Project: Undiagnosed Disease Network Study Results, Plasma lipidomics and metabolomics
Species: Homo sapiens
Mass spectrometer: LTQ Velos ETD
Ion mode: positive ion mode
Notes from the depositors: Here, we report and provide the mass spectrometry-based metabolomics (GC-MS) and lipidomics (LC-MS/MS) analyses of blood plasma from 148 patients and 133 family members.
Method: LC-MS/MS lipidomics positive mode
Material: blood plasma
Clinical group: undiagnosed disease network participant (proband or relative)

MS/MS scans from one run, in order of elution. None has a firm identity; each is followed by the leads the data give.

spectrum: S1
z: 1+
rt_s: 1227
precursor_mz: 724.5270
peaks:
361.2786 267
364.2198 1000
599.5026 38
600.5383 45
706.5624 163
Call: Likely the lipid PE 36:3 (C41H76NO8P, [M+H-H2O]+). A better scan would help confirm this. (p = 0.74)

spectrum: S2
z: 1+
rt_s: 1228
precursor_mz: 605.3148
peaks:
159.0967 49
213.1545 34
215.1693 113
223.0755 80 C15H11O2+
241.1325 107
243.2030 65
271.2127 439
279.1304 365
297.1180 147
335.1902 1000 C16H33O3P2+
353.2114 60 C23H29O3+
437.1619 43
493.1908 218 C25H35O6P2+ (loss of C8H16)
549.3035 686
Call: [M+H]+ of C33H50O6P2, probably Bis (2,4-di-tert-butylphenyl) pentaerythritol diphosphite, CC(C)(C)c1ccc(OP2OCC3(CO2)COP(Oc2ccc(C(C)(C)C)cc2C(C)(C)C)OC3)c(C(C)(C)C)c1. A better scan would help confirm this. (p = 0.73).
Structure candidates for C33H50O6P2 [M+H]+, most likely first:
- Bis (2,4-di-tert-butylphenyl) pentaerythritol diphosphite, CC(C)(C)c1ccc(OP2OCC3(CO2)COP(Oc2ccc(C(C)(C)C)cc2C(C)(C)C)OC3)c(C(C)(C)C)c1: 0.73
- other: 0.27

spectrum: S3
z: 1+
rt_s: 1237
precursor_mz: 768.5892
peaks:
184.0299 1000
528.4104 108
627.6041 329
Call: Tentative composition C44H83NO7P+. (p = 0.72)

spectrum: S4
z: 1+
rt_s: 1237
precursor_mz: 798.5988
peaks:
184.0778 796
615.5746 33
739.5976 1000 C44H84O6P+ (loss of CHNO2)
Call: Tentative composition C45H85NO8P+. (p = 0.59)

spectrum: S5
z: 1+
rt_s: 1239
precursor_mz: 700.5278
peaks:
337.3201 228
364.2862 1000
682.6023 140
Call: Tentative composition C39H75NO7P+. A better scan would help confirm this.

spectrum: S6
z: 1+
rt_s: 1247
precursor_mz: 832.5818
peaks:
146.9820 373 C2H5NaO4P+
341.3055 72 C21H41O3+
489.2378 43 C25H39NaO6P+
627.5352 149 C41H71O4+
649.5172 1000
773.5095 160 C43H75NaO8P+ (loss of C3H9N)
832.5835 43 C46H84NNaO8P+ (precursor)
Call: A weak lead: PC 38:4, C46H84NO8P, [M+Na]+. (p = 0.50)

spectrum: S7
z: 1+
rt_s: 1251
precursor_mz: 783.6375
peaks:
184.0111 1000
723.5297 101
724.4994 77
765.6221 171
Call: Tentative composition C45H88N2O6P+. A better scan would help confirm this.

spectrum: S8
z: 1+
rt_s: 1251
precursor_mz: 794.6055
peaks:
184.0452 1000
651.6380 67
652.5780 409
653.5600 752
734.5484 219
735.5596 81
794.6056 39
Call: Tentative composition C46H85NO7P+.

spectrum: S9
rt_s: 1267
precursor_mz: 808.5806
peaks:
146.9820 547 C2H5NaO4P+
184.0737 74
465.2390 36
603.5355 299 C39H71O4+
625.5170 1000
749.5101 628 C41H75NaO8P+ (loss of C3H9N)
808.5845 400 C44H84NNaO8P+ (precursor)
Call: Tentative composition C44H84NNaO8P+. Likely class: Glycerophospholipids. (p = 0.64)

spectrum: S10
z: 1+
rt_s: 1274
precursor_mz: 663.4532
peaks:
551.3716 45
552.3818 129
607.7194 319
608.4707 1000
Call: Ion formula C42H64O4P+; adduct and structure open. A better scan would help confirm this. Much of the strong signal is not assigned to this ion.

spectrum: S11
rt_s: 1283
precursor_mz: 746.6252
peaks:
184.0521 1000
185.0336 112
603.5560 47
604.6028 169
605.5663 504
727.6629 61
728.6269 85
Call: Tentative composition C42H86N2O6P+. What was isolated is the M+1 isotope of that ion. (p = 0.58)

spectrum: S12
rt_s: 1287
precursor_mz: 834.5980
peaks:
146.9820 405 C2H5NaO4P+
629.5511 229 C41H73O4+
651.5325 1000
775.5253 550 C43H77NaO8P+ (loss of C3H9N)
834.5999 328 C46H86NNaO8P+ (precursor)
Call: Tentative composition C46H86NNaO8P+. Likely class: Glycerophospholipids. (p = 0.59)

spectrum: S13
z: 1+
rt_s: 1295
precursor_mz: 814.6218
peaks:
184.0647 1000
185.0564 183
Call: Tentative composition C46H87NO8P+. What was isolated is the M+2 isotope of that ion. (p = 0.50)

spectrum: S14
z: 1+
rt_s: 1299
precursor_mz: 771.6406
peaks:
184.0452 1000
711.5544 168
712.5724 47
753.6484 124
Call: Tentative composition C44H88N2O6P+. A better scan would help confirm this.

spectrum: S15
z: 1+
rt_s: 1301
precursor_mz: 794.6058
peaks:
184.0492 1000
526.3947 120
653.6622 38
734.6183 384
735.6027 454 C45H84O5P+ (loss of CHNO2)
Call: Tentative composition C46H85NO7P+. Likely class: Glycerophospholipids. A better scan would help confirm this. (p = 0.78)

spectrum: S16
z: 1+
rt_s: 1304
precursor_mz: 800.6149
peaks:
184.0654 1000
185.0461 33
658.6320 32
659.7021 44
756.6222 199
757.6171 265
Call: Ion formula C45H87NO8P+; adduct and structure open. A better scan would help confirm this. (p = 0.93)

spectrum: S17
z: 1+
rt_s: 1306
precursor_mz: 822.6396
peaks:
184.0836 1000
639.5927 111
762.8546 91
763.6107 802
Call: Tentative composition C48H89NO7P+. A better scan would help confirm this. Much of the strong signal is not assigned to this ion.

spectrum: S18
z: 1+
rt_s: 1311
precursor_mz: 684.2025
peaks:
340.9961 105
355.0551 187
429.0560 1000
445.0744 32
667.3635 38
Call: Reads as siloxane background ion. A better scan would help confirm this. (p = 0.93)

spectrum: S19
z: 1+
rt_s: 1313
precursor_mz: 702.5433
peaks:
339.2726 223
364.2735 1000
390.2715 131
392.2918 46 C20H43NO4P+
684.5606 166
Call: Ion formula C39H77NO7P+; adduct and structure open. A better scan would help confirm this. (p = 0.97)

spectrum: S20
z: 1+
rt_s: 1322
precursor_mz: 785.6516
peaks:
184.0623 1000 C11H8N2O+•
725.5886 166
726.5521 149
767.6902 170
Call: Likely the lipid SM 40:2;O2 (C45H89N2O6P, [M+H]+). (p = 0.86)

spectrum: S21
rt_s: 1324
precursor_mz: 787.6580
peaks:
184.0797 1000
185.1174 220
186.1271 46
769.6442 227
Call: Tentative composition C45H90N2O6P+. What was isolated is the M+2 isotope of that ion.

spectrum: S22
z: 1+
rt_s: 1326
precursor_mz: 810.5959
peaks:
146.9821 1000 C2H5NaO4P+
184.0737 451
467.2541 61 C23H41NaO6P+
605.5513 531 C39H73O4+
606.5547 43
627.5324 812 C39H72NaO4+ (loss of C5H14NO4P)
628.5383 68
751.5247 268 C41H77NaO8P+ (loss of C3H9N)
810.6000 107 C44H86NNaO8P+ (precursor)
Call: Tentative composition C44H86NNaO8P+. A better scan would help confirm this. (p = 0.84)
